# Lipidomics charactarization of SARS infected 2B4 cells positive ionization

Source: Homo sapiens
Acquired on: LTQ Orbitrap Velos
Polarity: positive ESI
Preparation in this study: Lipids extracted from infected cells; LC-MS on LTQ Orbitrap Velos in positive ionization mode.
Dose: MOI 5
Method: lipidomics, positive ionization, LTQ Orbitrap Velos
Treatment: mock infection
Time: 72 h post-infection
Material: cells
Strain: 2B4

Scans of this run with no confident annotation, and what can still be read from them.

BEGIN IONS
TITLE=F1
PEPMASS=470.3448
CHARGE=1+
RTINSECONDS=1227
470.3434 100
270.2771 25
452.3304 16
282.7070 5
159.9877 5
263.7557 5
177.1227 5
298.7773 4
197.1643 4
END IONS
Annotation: Best ion formula, uncertain: C26H48NO6+.

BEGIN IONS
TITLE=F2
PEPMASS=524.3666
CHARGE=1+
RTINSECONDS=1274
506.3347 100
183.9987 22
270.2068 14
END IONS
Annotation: Best ion formula, uncertain: C26H55NO7P+.
Peak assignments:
183.9987 C3H7NO6P+

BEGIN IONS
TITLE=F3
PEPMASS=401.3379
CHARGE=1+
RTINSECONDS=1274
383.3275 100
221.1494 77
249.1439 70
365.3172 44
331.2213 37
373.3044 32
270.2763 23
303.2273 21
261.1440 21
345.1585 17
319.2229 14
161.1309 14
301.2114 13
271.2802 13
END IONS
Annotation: Ion formula C27H45O2+; adduct and structure open.

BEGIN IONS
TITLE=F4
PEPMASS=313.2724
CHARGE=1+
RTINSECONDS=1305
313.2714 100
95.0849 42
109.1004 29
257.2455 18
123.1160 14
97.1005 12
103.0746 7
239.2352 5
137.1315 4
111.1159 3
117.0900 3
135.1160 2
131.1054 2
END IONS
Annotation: Likely the lipid MG 16:0 (C19H38O4, [M+H-H2O]+).
Peak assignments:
313.2714 C19H37O3+ (precursor)
257.2455 C16H33O2+ loss of C3H4O
239.2352 C16H31O+ loss of C3H6O2
137.1315 C10H17+ loss of C9H20O3
135.1160 C10H15+ loss of C9H22O3
131.1054 C7H15O2+ loss of C12H22O
123.1160 C9H15+ loss of C10H22O3
117.0900 C6H13O2+ loss of C13H24O
111.1159 C8H15+
109.1004 C8H13+
103.0746 C5H11O2+
97.1005 C7H13+
95.0849 C7H11+

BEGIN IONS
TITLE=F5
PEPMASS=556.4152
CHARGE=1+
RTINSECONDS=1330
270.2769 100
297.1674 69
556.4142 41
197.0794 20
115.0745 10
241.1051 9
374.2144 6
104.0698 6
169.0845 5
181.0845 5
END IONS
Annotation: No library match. Tentative formulas, best first: C31H58NO7+ 0.87. Top candidate: [M+H]+ of C31H57NO7. Under C31H58NO7+: peaks explained: 374.2144 C18H32NO7+, 297.1674 C16H25O5+, 270.2769 C17H36NO+, 241.1051 C12H17O5+, 197.0794 C10H13O4+, 181.0845 C10H13O3+, 169.0845 C9H13O3+, 115.0745 C6H11O2+, 104.0698 C4H10NO2+.

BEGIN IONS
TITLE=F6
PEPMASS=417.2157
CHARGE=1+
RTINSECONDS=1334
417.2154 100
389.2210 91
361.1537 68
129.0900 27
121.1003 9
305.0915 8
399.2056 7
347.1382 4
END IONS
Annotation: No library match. Tentative formulas, best first: C23H30FN2O4+ 0.60; C24H34O4P+ 0.27; C26H29N2O3+ 0.11. Top candidate: [M+H]+ of C23H29FN2O4. Under C23H30FN2O4+: main product ions: 399.2056 C23H28FN2O3+, 389.2210 C22H30FN2O3+, 361.1537 C19H22FN2O4+, 347.1382 C18H20FN2O4+, 305.0915 C15H14FN2O4+, 129.0900 C7H13O2+, 121.1003 C9H13+. Neutral losses: CO to 389.2210, C4H8 to 361.1537.

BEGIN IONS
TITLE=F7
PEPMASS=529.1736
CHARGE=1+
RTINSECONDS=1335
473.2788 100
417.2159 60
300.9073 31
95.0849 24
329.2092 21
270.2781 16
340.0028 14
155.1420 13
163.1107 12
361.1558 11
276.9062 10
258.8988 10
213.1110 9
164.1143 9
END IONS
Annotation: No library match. No confident formula. Small ions: 95.0849 C7H11+.

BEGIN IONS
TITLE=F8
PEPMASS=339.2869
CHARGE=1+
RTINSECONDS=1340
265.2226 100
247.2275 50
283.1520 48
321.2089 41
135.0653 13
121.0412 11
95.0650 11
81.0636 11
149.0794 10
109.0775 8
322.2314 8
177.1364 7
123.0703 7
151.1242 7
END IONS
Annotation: Best ion formula, uncertain: C21H39O3+. This scan alone may not settle the call. Some main peaks are unassigned, so the spectrum may be mixed.

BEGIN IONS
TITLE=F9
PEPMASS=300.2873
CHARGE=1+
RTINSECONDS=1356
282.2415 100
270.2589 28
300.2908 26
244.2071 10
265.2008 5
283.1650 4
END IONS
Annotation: Best ion formula, uncertain: C18H38NO2+. Some main peaks are unassigned, so the spectrum may be mixed.

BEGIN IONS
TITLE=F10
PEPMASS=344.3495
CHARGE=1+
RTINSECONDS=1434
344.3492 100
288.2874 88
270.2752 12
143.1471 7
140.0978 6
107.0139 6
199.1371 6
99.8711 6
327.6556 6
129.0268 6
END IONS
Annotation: Best ion formula, uncertain: C21H46NO2+.
Peak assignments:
344.3492 C21H46NO2+ (precursor)
288.2874 C17H38NO2+ loss of C4H8
Possible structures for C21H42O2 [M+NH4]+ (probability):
0.19 Heneicosanoic acid, CCCCCCCCCCCCCCCCCCCCC(=O)O
0.81 something else

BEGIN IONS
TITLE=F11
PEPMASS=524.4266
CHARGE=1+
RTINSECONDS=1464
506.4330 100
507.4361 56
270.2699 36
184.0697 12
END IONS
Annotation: Best ion formula, uncertain: C31H58NO5+. This scan alone may not settle the call. Some main peaks are unassigned, so the spectrum may be mixed.

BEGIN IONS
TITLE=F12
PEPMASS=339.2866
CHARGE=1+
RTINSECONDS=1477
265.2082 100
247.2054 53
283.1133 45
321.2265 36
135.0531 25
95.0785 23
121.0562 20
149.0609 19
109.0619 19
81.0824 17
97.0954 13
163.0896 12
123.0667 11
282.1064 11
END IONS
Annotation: Best ion formula, uncertain: C21H39O3+. This scan alone may not settle the call. Some main peaks are unassigned, so the spectrum may be mixed.

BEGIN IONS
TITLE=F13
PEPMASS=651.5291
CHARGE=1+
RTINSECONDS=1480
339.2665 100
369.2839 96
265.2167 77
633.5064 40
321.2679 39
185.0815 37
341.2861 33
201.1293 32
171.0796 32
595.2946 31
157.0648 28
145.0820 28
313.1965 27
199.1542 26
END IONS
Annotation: Best ion formula, uncertain: C43H71O4+. This scan alone may not settle the call.

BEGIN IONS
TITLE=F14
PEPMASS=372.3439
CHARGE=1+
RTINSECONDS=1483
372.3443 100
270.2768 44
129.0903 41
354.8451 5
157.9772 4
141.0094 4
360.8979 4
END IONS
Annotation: Best ion formula, uncertain: C22H46NO3+. This scan alone may not settle the call.
Peak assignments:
372.3443 C22H46NO3+ (precursor)
270.2768 C17H36NO+ loss of C5H10O2
129.0903 C7H13O2+

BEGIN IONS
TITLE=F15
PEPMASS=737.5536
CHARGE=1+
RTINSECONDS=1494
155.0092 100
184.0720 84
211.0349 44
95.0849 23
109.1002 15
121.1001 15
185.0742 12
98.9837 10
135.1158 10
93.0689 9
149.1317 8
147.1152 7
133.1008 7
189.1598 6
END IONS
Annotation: A weak lead: PE-Cer 40:5;O2, C42H77N2O6P, [M+H]+.
Peak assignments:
211.0349 C6H12O6P+
184.0720 C5H15NO4P+
155.0092 C3H8O5P+
149.1317 C11H17+
147.1152 C11H15+
135.1158 C10H15+
133.1008 C10H13+
121.1001 C9H13+
109.1002 C8H13+
98.9837 H4O4P+
95.0849 C7H11+
93.0689 C7H9+

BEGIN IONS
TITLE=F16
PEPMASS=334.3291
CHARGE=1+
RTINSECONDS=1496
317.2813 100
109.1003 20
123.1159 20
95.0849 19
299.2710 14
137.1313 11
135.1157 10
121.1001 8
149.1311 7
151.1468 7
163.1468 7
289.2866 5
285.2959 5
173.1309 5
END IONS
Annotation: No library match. No confident formula. Small ions: 123.1159 C9H15+, 121.1001 C9H13+, 109.1003 C8H13+, 95.0849 C7H11+.

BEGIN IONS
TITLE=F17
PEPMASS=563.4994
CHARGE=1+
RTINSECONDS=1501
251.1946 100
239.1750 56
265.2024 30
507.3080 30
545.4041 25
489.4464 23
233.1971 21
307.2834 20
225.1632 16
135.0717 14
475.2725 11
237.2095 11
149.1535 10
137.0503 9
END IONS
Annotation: Ion formula C36H67O4+; adduct and structure open. This scan alone may not settle the call.

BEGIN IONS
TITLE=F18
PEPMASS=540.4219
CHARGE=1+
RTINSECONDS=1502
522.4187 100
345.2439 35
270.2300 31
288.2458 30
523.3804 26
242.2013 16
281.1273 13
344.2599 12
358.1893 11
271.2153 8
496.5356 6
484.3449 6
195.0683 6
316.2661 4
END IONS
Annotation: Best ion formula, uncertain: C31H58NO6+.

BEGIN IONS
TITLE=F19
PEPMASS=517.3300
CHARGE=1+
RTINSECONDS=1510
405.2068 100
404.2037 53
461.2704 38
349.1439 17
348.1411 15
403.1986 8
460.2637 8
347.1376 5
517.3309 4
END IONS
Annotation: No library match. Tentative formulas, best first: C27H49O9+ 0.11. Neutral losses: C4H8 to 461.2704.

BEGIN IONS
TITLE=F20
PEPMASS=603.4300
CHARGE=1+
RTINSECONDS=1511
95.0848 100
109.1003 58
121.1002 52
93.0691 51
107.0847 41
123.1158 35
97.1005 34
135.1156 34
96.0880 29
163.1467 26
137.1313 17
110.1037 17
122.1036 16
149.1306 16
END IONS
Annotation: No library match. No confident formula. Small ions: 163.1467 C12H19+, 149.1306 C11H17+, 137.1313 C10H17+, 135.1156 C10H15+, 123.1158 C9H15+, 121.1002 C9H13+, 109.1003 C8H13+, 107.0847 C8H11+, 97.1005 C7H13+, 95.0848 C7H11+, 93.0691 C7H9+.

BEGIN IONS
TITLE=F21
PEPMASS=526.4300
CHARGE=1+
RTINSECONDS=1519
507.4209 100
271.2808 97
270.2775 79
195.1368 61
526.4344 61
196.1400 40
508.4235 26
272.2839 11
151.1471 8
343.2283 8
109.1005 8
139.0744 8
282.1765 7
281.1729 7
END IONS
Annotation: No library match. No confident formula. Small ions: 151.1471 C11H19+, 109.1005 C8H13+.

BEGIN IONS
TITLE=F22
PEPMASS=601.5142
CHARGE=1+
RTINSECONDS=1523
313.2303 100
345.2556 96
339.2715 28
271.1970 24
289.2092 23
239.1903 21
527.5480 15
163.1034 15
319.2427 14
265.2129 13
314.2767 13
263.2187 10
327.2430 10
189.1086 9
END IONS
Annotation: Ion formula C39H69O4+; adduct and structure open. This scan alone may not settle the call. Some main peaks are unassigned, so the spectrum may be mixed.

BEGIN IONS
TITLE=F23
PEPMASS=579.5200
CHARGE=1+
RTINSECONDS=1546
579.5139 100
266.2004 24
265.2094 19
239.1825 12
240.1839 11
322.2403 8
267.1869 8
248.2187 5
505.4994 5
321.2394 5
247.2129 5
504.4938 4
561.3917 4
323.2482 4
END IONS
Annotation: Best ion formula, uncertain: C37H69O4+. The selected precursor is its M+2 isotope peak.

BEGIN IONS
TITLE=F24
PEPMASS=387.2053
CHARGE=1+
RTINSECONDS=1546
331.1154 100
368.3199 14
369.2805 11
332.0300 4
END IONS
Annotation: Best ion formula, uncertain: C24H32ClO2+. This scan alone may not settle the call. Some main peaks are unassigned, so the spectrum may be mixed.

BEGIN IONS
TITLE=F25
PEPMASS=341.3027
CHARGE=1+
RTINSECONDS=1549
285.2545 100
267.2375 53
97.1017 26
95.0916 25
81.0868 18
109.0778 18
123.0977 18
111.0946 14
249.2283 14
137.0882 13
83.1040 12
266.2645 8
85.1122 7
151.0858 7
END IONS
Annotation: Best ion formula, uncertain: C21H41O3+. Some main peaks are unassigned, so the spectrum may be mixed.

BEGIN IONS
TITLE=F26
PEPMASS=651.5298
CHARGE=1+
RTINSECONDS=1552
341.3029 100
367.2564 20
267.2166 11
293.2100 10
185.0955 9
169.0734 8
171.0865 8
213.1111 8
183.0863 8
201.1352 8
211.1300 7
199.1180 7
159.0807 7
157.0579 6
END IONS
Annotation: Ion C43H71O4+, likely [M+H-H2O]+ of C43H72O5; structure open. Likely class: Glycerolipids. This scan alone may not settle the call.
Peak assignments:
341.3029 C21H41O3+
293.2100 C18H29O3+
213.1111 C11H17O4+
185.0955 C13H13O+

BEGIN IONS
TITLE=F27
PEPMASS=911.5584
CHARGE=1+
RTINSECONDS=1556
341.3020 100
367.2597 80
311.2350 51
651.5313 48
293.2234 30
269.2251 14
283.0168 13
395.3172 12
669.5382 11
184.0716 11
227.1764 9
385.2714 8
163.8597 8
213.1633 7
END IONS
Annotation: Ion C49H84O13P+, likely [M+H]+ of C49H83O13P; structure open.
Peak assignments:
385.2714 C25H37O3+
341.3020 C21H41O3+
311.2350 C22H31O+
269.2251 C20H29+
227.1764 C17H23+
213.1633 C16H21+
184.0716 C9H12O4+•

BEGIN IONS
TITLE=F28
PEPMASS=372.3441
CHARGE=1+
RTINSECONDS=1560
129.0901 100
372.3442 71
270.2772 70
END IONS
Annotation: Best ion formula, uncertain: C22H46NO3+.
Peak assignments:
372.3442 C22H46NO3+ (precursor)
270.2772 C17H36NO+ loss of C5H10O2
129.0901 C7H13O2+

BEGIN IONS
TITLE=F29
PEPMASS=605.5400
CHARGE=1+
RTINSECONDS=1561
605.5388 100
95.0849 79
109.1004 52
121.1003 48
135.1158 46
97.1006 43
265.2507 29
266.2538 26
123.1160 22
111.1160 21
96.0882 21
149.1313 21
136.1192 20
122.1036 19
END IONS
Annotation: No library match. No confident formula. Small ions: 149.1313 C11H17+, 135.1158 C10H15+, 123.1160 C9H15+, 121.1003 C9H13+, 111.1160 C8H15+, 109.1004 C8H13+, 97.1006 C7H13+, 95.0849 C7H11+.
